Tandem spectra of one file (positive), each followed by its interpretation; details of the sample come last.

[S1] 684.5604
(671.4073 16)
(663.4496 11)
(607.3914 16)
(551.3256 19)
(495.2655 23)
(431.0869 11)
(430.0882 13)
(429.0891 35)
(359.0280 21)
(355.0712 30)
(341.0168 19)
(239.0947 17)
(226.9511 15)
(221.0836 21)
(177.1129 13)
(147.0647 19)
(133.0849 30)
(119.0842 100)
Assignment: C36H78NO10+; most likely C36H74O10 as [M+NH4]+. No structure assigned. Elutes at 880 s.

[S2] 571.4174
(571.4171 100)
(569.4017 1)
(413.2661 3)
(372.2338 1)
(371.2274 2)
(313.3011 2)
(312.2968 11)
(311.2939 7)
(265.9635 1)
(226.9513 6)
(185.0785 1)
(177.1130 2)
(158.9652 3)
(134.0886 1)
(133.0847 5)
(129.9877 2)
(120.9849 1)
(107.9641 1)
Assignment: C30H60NaO8+; most likely C30H60O8 as [M+Na]+. No structure assigned. (p = 0.73). Elutes at 852 s.
Peaks:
  311.2939 C20H39O2+
  571.4171 precursor
Possible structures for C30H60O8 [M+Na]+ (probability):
  CCCCCCCCCCCCCCCCCC(=O)OCCOCCOCCOCCOCCOCCO (34%)
  other (66%)

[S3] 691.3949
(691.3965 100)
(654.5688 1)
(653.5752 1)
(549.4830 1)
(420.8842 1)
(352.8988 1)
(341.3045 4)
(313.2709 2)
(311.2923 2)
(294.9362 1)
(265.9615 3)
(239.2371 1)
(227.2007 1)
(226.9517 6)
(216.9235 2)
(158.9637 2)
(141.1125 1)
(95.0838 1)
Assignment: Ion formula probably C40H60KO7+. This ion alone may not settle the call. Elutes at 901 s.

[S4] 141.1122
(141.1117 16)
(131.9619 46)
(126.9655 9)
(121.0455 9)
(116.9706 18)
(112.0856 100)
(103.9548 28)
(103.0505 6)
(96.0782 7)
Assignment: C6H13N4+; most likely C6H12N4 as [M+H]+. No structure assigned. (p = 0.83). Elutes at 853 s.
Peaks:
  112.0856 C5H10N3+ (loss of CH3N)
  141.1117 precursor
Possible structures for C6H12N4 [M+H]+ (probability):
  Methenamine, C1N2CN3CN1CN(C2)C3 (28%)
  1,3,5,7-tetrazatricyclo[5.1.1.13,5]decane, C1N2CN1CN1CN(C1)C2 (8%)
  1,3,5-triazatricyclo[3.3.1.03,7]nonan-7-amine, NC12CN3CN(CN1C3)C2 (3%)
  other (61%)

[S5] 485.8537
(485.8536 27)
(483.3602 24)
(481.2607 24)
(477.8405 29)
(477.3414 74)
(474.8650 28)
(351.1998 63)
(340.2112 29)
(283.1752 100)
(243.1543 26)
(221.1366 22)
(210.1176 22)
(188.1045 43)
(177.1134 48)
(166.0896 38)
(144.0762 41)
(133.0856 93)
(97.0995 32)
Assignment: By mass alone: 97.0995 C7H13+. Elutes at 872 s.

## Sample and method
Organism or sample type: Photorhabdus
Instrument: impact
Study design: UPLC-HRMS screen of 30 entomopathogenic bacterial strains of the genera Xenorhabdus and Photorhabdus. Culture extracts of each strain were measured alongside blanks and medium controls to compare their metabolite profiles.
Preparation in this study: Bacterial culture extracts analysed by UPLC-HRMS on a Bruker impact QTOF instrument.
Study: Xenorhabdus Photorhabdus GoetheUni
Tags: Xenorhabdus, Photorhabus
MassIVE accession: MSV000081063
